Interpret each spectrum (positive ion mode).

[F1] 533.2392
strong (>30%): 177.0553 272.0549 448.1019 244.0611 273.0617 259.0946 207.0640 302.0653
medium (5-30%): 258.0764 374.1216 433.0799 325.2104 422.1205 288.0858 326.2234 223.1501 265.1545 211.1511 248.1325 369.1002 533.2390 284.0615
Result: No confident match or formula. Retention time: 237 s.

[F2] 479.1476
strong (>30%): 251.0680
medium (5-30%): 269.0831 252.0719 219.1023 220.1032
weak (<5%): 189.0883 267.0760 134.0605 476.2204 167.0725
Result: The ion is C28H24NaO6+. This scan alone may not settle the call. Retention time: 245 s.
Peaks: 219.1023: C13H15O3+ | 251.0680: C14H12NaO3+

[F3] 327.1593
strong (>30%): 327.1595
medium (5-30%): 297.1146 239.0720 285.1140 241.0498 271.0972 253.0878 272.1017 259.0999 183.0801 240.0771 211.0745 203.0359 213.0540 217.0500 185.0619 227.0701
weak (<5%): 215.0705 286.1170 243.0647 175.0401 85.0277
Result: The ion is C20H23O4+. This scan alone may not settle the call. Retention time: 249 s.

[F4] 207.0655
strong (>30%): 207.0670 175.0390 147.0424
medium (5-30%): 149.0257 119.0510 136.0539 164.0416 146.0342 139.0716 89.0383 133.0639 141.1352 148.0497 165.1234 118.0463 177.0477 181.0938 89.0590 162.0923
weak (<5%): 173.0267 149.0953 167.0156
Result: Neutral losses: CH4O to 175.0390, C2H2O3 to 133.0639. Fragments with one fitting formula: 89.0383 C7H5+. Retention time: 243 s.

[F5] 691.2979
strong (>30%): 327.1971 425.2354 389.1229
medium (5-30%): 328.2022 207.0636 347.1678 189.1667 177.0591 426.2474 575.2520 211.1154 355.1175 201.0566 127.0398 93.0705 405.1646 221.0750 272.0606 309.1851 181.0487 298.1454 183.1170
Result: Fragments with one fitting formula: 93.0705 C7H9+. Retention time: 242 s.

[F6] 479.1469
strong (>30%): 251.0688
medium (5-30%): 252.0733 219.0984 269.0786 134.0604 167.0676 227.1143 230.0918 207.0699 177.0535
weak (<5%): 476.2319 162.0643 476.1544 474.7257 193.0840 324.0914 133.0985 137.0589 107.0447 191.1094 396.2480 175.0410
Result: The ion is C28H24NaO6+. This scan alone may not settle the call. Retention time: 244 s.
Peaks: 167.0676: C7H12NaO3+ | 193.0840: C9H14NaO3+ | 251.0688: C14H12NaO3+ | 269.0786: C14H14NaO4+

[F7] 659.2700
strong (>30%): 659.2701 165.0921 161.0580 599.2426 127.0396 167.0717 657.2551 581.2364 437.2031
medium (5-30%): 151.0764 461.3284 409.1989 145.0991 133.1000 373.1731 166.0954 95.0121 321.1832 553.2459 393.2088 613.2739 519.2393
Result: Fragments with one fitting formula: 127.0396 C6H7O3+, 95.0121 C5H3O2+. Retention time: 248 s.

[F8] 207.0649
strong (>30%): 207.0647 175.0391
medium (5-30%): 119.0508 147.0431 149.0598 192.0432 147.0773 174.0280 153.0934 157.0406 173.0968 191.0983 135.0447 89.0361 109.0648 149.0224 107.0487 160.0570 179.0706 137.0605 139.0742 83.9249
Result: The ion is C11H11O4+. Retention time: 247 s.

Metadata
Organism: Citrus sinensis
Mass spectrometer: maXis 4G
Preparation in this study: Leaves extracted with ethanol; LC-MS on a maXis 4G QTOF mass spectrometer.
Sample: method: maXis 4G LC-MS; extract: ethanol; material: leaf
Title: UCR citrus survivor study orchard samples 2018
